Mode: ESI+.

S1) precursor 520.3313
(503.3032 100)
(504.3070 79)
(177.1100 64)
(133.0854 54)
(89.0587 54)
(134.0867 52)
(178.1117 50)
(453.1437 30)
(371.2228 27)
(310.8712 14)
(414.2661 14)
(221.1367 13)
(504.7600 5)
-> The ion is C22H50NO12+. This scan alone may not settle the call. Some main peaks are unassigned, so the spectrum may be mixed. Eluted at 3.0 min.

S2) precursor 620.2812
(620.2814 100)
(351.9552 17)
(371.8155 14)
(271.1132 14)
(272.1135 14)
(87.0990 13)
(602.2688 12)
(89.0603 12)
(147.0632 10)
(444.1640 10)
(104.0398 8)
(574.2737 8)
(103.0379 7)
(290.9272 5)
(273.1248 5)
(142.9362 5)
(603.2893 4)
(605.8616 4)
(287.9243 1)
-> Neutral losses: H2O to 602.2688, CH2O2 to 574.2737. Fragments with one fitting formula: 103.0379 C4H7O3+, 89.0603 C4H9O2+. Eluted at 3.0 min.

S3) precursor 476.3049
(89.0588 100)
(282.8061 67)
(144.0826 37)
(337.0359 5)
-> [M+NH4]+ of C20H42O11; best candidate, uncertain: decaethylene glycol, OCCOCCOCCOCCOCCOCCOCCOCCOCCOCCO. Some main peaks are unassigned, so the spectrum may be mixed. Eluted at 3.0 min.

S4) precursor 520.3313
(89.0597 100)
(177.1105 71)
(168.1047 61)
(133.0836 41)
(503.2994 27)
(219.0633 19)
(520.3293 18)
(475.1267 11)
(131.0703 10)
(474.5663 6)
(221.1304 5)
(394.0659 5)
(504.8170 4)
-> The ion is C22H50NO12+. This scan alone may not settle the call. Eluted at 3.0 min.

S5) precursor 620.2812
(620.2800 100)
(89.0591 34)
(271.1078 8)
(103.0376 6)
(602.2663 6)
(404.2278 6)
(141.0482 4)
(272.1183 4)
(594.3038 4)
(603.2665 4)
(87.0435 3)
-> Fragments with one fitting formula: 89.0591 C4H9O2+, 87.0435 C4H7O2+. Eluted at 3.0 min.

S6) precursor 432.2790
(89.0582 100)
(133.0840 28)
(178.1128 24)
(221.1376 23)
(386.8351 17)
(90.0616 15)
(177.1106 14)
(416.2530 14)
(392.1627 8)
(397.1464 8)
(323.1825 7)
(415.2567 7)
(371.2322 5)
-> The ion is C18H42NO10+. This scan alone may not settle the call. Some main peaks are unassigned, so the spectrum may be mixed. Eluted at 3.0 min.

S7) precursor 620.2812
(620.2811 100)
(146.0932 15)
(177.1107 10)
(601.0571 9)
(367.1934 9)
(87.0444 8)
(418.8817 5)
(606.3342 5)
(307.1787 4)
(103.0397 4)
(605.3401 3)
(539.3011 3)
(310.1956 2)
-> Fragments with one fitting formula: 103.0397 C4H7O3+, 87.0444 C4H7O2+. Eluted at 3.0 min.

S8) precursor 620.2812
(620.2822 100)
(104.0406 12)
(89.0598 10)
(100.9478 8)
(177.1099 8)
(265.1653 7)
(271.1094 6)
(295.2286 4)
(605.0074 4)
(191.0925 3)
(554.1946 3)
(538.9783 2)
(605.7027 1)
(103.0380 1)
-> Fragments with one fitting formula: 103.0380 C4H7O3+, 89.0598 C4H9O2+. Eluted at 3.1 min.

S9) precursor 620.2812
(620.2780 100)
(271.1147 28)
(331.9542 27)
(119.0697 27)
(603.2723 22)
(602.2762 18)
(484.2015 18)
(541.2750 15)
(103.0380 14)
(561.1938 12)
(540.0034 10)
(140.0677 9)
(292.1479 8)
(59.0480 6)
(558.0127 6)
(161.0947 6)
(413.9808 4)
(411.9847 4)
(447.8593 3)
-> Fragments with one fitting formula: 119.0697 C5H11O3+, 103.0380 C4H7O3+, 59.0480 C3H7O+. Eluted at 3.1 min.

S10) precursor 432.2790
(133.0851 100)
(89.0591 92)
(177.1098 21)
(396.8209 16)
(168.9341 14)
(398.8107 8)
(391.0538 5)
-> Likely Nonaethylene glycol, OCCOCCOCCOCCOCCOCCOCCOCCOCCO (C18H38O10, [M+NH4]+). Eluted at 3.1 min.
Peaks: 89.0591 C4H9O2+ (*CCOCCO); 133.0851 C6H13O3+ (*CCOCCOCCO)
Structure candidates for C18H38O10 [M+NH4]+, most likely first: Nonaethylene glycol, OCCOCCOCCOCCOCCOCCOCCOCCOCCO (85%); something else (15%)

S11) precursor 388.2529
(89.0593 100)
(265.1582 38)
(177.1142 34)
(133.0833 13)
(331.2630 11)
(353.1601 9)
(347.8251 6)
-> Best ion formula, uncertain: C16H38NO9+. This scan alone may not settle the call. Eluted at 3.1 min.
Peaks: 89.0593 C4H9O2+; 177.1142 C11H15NO+•

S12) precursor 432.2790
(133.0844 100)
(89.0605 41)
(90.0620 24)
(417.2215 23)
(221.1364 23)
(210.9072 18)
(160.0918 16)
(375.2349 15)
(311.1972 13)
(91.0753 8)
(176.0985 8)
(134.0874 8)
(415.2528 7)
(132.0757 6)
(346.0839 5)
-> The ion is C18H42NO10+. This scan alone may not settle the call. Some main peaks are unassigned, so the spectrum may be mixed. Eluted at 3.1 min.

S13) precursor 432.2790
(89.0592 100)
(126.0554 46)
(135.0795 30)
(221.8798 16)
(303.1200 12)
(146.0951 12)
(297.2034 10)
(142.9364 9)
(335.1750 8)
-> The ion is C18H42NO10+. This scan alone may not settle the call. Eluted at 3.1 min.
Peaks: 89.0592 C4H9O2+; 135.0795 C9H11O+

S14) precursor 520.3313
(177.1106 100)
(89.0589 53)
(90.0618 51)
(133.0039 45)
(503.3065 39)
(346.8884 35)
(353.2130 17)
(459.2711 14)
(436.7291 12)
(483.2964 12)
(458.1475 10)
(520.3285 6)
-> The ion is C22H50NO12+. This scan alone may not settle the call. Eluted at 3.1 min.

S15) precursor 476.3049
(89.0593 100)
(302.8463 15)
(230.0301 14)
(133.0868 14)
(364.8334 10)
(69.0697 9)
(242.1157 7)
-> Likely decaethylene glycol, OCCOCCOCCOCCOCCOCCOCCOCCOCCOCCO (C20H42O11, [M+NH4]+). Eluted at 3.1 min.
Peaks: 69.0697 C5H9+; 89.0593 C4H9O2+ (*CCOCCO); 242.1157 C15H16NO2+
Structure candidates for C20H42O11 [M+NH4]+, most likely first: decaethylene glycol, OCCOCCOCCOCCOCCOCCOCCOCCOCCOCCO (83%); something else (17%)

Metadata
Source: Tolypocladium inflatum
Acquired on: 6545 Q-TOF LC/MS
Preparation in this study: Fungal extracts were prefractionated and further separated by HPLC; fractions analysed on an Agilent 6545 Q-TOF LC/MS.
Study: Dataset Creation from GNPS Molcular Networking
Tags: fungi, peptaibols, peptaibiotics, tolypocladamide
